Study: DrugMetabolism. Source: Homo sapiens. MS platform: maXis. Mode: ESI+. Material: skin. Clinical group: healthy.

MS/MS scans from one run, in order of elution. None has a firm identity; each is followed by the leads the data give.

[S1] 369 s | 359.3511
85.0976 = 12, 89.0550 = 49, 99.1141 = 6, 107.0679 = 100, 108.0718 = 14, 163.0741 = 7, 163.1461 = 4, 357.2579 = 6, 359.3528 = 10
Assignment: The ion is C22H47O3+. A better scan would help confirm this. Much of the strong signal is not assigned to this ion.

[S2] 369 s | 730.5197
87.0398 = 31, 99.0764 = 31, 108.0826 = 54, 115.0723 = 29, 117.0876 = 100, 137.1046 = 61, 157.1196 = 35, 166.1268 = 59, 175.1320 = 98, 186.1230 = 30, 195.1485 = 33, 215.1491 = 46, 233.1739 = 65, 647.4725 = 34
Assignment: Tentative composition C41H74NNaO6P+. Another ion of the same compound would help confirm this.

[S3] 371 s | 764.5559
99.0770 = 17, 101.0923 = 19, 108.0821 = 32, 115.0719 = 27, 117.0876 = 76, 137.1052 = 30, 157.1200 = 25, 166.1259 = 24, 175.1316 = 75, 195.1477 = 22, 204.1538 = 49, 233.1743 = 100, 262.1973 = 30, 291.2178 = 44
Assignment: Tentative composition C42H79NNaO9+. Another ion of the same compound would help confirm this.

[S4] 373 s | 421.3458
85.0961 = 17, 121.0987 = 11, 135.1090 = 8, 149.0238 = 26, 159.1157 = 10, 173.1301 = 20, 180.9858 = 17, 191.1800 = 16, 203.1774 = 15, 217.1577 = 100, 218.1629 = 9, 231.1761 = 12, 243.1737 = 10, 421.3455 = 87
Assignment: Tentative composition C30H45O+. (p = 0.59).
Annotated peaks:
m/z 159.1157 C12H15+
m/z 173.1301 C13H17+
m/z 191.1800 C14H23+
m/z 203.1774 C15H23+
m/z 217.1577 C15H21O+
m/z 243.1737 C17H23O+
m/z 421.3455 C30H45O+ (precursor)

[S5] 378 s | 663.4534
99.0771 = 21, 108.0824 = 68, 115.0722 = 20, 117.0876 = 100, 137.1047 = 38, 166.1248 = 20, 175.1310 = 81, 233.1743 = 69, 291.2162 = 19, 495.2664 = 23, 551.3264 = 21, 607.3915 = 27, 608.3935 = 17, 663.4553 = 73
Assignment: The ion is C42H64O4P+. A better scan would help confirm this. Much of the strong signal is not assigned to this ion.

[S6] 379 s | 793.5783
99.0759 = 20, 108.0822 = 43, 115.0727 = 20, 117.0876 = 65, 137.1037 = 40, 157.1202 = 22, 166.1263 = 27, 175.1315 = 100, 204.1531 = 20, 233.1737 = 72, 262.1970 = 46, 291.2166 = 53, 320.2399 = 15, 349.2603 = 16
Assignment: Tentative composition C44H83NaO8P+. Another ion of the same compound would help confirm this. Much of the strong signal is not assigned to this ion.

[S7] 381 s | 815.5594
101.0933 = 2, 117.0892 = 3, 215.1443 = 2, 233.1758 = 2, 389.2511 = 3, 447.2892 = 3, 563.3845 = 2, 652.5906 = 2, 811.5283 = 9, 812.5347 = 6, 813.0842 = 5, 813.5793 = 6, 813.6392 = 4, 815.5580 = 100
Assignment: Tentative composition C46H81NaO8P+. Another ion of the same compound would help confirm this.

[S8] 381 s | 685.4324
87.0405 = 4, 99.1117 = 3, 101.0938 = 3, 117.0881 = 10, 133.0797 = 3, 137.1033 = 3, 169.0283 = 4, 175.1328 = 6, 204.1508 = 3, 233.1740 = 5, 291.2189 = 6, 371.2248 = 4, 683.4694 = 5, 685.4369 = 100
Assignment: The ion is C42H63NaO4P+. Another ion of the same compound would help confirm this.

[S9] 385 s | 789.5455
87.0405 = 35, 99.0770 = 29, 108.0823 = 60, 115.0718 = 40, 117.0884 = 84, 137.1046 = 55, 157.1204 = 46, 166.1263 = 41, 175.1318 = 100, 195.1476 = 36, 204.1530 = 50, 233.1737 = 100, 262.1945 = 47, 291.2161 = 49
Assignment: Tentative composition C46H78O8P+. Another ion of the same compound would help confirm this. Much of the strong signal is not assigned to this ion.

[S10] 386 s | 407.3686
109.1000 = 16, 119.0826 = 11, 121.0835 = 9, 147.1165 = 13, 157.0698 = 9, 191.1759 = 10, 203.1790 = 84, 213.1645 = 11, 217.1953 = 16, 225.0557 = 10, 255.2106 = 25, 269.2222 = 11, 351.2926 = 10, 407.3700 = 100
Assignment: The ion is C30H47+. A better scan would help confirm this. (p = 0.97).
Annotated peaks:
m/z 109.1000 C8H13+
m/z 147.1165 C11H15+
m/z 203.1790 C15H23+
m/z 213.1645 C16H21+
m/z 217.1953 C16H25+
m/z 255.2106 C19H27+
m/z 407.3700 C30H47+ (precursor)

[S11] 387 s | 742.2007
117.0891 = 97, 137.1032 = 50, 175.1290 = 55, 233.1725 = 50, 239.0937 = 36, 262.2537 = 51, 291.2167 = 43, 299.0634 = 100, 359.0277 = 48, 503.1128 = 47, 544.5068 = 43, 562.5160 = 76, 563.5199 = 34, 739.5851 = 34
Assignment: Reads as siloxane background ion. A better scan would help confirm this. (p = 0.93)

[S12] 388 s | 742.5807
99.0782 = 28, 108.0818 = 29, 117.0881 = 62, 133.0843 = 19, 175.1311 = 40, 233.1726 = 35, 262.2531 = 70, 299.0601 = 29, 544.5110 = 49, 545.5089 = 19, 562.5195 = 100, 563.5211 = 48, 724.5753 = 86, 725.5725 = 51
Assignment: Probably HexCer 36:2;O3, C42H79NO9, as [M+H]+. (p = 0.75).
Annotated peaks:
m/z 108.0818 C7H10N+
m/z 175.1311 C9H19O3+
m/z 233.1726 C12H25O4+
m/z 262.2531 C18H32N+
m/z 544.5110 C36H66NO2+
m/z 562.5195 C36H68NO3+
m/z 724.5753 C42H78NO8+ (H2O lost)

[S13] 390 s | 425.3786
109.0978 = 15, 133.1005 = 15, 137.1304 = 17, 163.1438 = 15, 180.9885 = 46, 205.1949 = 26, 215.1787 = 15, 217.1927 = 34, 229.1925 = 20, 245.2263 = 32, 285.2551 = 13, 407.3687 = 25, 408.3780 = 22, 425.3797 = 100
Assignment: The ion is C30H49O+.

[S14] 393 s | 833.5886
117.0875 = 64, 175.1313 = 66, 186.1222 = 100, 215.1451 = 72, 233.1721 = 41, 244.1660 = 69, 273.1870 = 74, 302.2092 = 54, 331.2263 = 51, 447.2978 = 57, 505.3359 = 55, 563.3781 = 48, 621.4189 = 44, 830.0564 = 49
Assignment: Tentative composition C48H83NO8P+. The selected precursor is its M+1 isotope peak.

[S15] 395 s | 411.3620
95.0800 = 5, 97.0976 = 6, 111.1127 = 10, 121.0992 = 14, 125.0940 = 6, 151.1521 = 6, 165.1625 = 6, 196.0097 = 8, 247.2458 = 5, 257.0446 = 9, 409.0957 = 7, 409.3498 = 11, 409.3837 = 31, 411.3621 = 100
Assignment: Tentative composition C29H47O+. A better scan would help confirm this.

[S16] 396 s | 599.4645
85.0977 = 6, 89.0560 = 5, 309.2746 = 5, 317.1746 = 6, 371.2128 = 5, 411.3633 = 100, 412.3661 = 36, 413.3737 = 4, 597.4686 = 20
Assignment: Likely formula C38H62O5 ([M+H]+, ion C38H63O5+). (p = 0.74).
Candidates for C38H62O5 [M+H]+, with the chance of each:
CCC(CCC(C)C1CCC2C3C(=O)C=C4CC(OC(=O)CCCCCCCC(=O)O)CCC4(C)C3CCC12C)C(C)C (in silico) 0.18
none of these 0.82
Annotated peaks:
m/z 309.2746 C20H37O2+
m/z 317.1746 C19H25O4+
m/z 411.3633 C29H47O+
m/z 413.3737 C29H49O+

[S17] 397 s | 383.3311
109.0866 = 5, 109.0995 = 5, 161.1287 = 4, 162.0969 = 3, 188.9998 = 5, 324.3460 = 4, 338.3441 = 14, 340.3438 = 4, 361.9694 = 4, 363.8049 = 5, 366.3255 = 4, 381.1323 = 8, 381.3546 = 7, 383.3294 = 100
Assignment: Tentative composition C27H43O+. A better scan would help confirm this.

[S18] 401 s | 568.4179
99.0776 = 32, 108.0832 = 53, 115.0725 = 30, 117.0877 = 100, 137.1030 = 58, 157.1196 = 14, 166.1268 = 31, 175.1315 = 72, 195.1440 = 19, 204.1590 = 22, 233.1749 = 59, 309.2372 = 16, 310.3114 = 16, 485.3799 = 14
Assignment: Unassigned.

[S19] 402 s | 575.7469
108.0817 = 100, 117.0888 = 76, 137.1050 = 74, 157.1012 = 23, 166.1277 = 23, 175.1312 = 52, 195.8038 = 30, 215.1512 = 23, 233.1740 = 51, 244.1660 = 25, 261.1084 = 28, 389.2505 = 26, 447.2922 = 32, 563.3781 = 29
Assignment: Fragments with one fitting formula: 157.1012 C12H13+, 108.0817 C7H10N+.

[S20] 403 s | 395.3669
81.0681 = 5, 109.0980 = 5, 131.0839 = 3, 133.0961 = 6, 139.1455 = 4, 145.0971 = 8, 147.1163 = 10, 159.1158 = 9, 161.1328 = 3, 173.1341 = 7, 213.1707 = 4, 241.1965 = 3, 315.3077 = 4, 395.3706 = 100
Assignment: Candidate ion formulas, none certain: C24H47N2O2+ 0.08.

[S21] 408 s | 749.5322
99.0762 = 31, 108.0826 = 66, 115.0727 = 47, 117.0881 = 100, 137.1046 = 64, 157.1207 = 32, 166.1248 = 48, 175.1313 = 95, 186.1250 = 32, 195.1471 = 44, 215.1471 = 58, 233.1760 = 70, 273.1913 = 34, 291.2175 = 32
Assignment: Tentative composition C42H78KO8+. Another ion of the same compound would help confirm this. Much of the strong signal is not assigned to this ion.

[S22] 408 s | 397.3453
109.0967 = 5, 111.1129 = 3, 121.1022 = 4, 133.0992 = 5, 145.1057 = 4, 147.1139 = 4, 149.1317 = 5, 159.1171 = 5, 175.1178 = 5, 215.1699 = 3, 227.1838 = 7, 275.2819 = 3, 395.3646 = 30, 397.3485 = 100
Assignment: The ion is C28H45O+. A better scan would help confirm this.

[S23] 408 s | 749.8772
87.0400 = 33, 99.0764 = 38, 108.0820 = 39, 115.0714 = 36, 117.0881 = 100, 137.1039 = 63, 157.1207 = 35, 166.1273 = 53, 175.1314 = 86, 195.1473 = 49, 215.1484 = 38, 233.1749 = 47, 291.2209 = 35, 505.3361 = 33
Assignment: Fragments with one fitting formula: 108.0820 C7H10N+.

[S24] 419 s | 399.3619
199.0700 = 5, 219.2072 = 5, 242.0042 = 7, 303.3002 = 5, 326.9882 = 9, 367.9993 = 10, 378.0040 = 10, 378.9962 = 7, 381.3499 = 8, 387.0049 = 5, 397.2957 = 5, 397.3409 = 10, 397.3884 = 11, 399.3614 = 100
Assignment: Tentative composition C28H47O+. A better scan would help confirm this.

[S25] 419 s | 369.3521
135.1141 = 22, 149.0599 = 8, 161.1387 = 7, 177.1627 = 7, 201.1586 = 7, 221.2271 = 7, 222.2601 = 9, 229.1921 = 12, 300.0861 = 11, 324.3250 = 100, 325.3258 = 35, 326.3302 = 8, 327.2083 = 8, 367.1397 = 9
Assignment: Tentative composition C27H45+. A better scan would help confirm this.

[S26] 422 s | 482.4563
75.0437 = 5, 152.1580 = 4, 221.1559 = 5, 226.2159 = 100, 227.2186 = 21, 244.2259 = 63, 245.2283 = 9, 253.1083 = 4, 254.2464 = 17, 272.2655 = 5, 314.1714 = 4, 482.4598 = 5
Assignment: Tentative composition C30H60NO3+. (p = 0.58).
Candidates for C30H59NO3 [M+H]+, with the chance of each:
CCCCCCCCCCCCCCCC(=O)OCCNC(=O)CCCCCCCCCCC (in silico) 0.14
none of these 0.86
Annotated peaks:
m/z 75.0437 C3H7O2+
m/z 226.2159 C14H28NO+
m/z 244.2259 C14H30NO2+
m/z 254.2464 C16H32NO+
m/z 482.4598 C30H60NO3+ (precursor)

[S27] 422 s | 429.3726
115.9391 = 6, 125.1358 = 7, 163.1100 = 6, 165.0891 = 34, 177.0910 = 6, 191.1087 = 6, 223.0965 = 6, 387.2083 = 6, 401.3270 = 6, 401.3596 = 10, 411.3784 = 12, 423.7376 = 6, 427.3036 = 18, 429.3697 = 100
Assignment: Tentative composition C29H49O2+.

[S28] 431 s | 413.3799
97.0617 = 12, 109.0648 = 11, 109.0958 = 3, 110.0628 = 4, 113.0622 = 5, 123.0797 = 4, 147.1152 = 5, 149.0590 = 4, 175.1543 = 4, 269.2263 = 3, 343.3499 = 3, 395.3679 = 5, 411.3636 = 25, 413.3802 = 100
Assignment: Tentative composition C29H49O+. A better scan would help confirm this.

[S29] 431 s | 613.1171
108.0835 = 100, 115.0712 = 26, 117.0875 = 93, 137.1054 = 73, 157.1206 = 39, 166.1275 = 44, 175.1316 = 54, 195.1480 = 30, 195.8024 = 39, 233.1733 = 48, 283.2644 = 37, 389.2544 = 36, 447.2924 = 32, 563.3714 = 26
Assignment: Reads as siloxane background ion. A better scan would help confirm this. (p = 0.92)
